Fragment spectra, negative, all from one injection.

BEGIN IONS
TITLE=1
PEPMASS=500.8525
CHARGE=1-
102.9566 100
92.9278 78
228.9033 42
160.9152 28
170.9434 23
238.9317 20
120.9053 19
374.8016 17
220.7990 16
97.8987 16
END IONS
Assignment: Reads as inorganic or metal-containing ion. Elutes at 13.8 min. Energy setting: 30.

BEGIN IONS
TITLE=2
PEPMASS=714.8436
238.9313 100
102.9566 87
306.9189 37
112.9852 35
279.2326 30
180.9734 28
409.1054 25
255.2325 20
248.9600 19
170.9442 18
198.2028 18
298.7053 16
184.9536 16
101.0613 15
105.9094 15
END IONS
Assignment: Probably not a sample metabolite as such: salt cluster ion, C10H10O20ClNa10-. Elutes at 13.8 min. Energy setting: 30.

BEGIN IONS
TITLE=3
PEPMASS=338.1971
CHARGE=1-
221.1541 100 C14H21O2-
235.1208 87 C13H17NO3-•
184.2145 28
75.9078 24
END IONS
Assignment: Best ion formula, uncertain: C18H28NO5-. This scan alone may not settle the call. Elutes at 13.8 min. Energy setting: 30.

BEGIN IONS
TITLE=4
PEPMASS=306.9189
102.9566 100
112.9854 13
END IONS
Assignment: Reads as inorganic or metal-containing ion. Elutes at 13.8 min. Energy setting: 30.

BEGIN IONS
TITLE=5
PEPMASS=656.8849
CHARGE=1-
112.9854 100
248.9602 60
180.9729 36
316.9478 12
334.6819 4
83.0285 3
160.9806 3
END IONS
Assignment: Reads as inorganic or metal-containing ion. Elutes at 13.8 min. Energy setting: 30.

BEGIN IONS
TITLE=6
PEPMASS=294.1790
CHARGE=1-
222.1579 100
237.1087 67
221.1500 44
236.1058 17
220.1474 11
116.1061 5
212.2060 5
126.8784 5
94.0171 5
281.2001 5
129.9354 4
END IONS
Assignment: Composition C17H25O4-; not identified further. What was isolated is the M+1 isotope of that ion. Elutes at 13.8 min. Energy setting: 30.

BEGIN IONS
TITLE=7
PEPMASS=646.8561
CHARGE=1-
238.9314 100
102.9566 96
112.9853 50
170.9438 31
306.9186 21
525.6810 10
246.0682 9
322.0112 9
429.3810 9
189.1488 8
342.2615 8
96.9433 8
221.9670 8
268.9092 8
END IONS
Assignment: Reads as inorganic or metal-containing ion. Elutes at 13.8 min. Energy setting: 30.

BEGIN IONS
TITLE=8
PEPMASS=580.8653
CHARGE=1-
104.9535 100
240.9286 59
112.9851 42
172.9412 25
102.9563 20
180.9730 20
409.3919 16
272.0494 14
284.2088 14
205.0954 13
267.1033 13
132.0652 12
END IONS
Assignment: Reads as inorganic or metal-containing ion. Elutes at 13.8 min. Energy setting: 30.

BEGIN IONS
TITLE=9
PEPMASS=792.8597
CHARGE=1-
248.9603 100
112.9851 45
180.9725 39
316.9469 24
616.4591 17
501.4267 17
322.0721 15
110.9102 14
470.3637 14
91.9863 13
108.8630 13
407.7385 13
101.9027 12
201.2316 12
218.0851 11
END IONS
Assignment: Probably not a sample metabolite as such: salt cluster ion, C12H8O20F6Na9-. Elutes at 13.8 min. Energy setting: 30.

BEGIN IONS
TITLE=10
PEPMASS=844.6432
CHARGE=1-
279.2328 100 C18H31O2-
148.8302 24
148.8430 10
148.8489 9
148.8375 9
148.8189 8
148.8244 8
522.3917 7 C27H57NO6P-
504.3831 6 C27H55NO5P-
319.9246 6
148.8131 5
551.7155 5
784.6210 5 C45H87NO7P- (loss of C2H4O2)
556.0294 5
180.2196 4
END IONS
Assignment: Tentatively the lipid PC O-38:2 (C46H90NO7P, [M+HCOO]-). This scan alone may not settle the call. Elutes at 13.8 min. Energy setting: 30.

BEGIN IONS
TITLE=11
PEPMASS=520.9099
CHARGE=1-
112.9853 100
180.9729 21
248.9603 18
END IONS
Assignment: Reads as inorganic or metal-containing ion. Elutes at 13.9 min. Energy setting: 30.

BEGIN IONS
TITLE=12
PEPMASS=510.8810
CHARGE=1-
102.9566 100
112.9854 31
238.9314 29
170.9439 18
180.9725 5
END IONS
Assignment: Reads as inorganic or metal-containing ion. Elutes at 13.9 min. Energy setting: 30.

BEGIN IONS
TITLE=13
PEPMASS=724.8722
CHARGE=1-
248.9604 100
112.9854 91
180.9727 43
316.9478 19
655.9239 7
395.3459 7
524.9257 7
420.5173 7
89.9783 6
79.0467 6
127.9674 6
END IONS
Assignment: Probably not a sample metabolite as such: salt cluster ion, C11H7O18F6Na8-. Elutes at 13.9 min. Energy setting: 30.

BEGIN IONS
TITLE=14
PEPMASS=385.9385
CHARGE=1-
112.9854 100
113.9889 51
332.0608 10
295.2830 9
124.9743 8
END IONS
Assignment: Reads as inorganic or metal-containing ion. This scan alone may not settle the call. Elutes at 13.9 min. Energy setting: 30.

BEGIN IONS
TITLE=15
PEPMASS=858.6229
279.2328 100 C18H31O2-
311.2949 41 C20H39O2-
409.2405 14
281.2478 12 C18H33O2-
128.8455 11
91.8671 10
425.0020 9
441.3564 8 C26H49O5-
85.8761 8
228.7751 8
495.1746 8
78.9321 8
119.8896 7
176.1814 7
END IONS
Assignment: Tentatively the lipid PC 38:2 (C46H88NO8P, [M+HCOO]-). Elutes at 13.9 min. Energy setting: 30.

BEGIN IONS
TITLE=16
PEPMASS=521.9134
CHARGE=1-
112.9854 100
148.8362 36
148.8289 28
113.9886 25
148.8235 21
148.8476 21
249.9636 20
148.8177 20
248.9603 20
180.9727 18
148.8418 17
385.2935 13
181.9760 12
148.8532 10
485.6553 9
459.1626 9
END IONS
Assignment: Reads as inorganic or metal-containing ion. Elutes at 13.9 min. Energy setting: 30.

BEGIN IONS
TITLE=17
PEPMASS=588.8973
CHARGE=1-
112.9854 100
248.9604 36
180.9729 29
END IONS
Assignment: Reads as inorganic or metal-containing ion. Elutes at 13.9 min. Energy setting: 30.

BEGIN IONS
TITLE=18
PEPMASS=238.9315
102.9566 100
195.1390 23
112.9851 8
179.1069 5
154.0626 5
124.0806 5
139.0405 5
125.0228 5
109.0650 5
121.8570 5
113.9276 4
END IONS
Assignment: Reads as inorganic or metal-containing ion. Elutes at 13.9 min. Energy setting: 30.

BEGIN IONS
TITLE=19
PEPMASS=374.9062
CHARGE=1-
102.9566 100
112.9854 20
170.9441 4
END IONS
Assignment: Probably not a sample metabolite as such: salt cluster ion, C5H5O10ClNa5-. Elutes at 13.9 min. Energy setting: 30.

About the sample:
Sample origin: Helicoverpa armigera
Mass spectrometer: Thermo Fusion Tribrid Orbitrap
Sample: time: early response (0.5-6 h); material: whole larvae; treatment: artificial diet (control); medium: artificial diet; method: negative mode; chromatography: Reversed phase; ACQUITY UPLC HSS T3 (100 x 2.1mm,1.8um)
Data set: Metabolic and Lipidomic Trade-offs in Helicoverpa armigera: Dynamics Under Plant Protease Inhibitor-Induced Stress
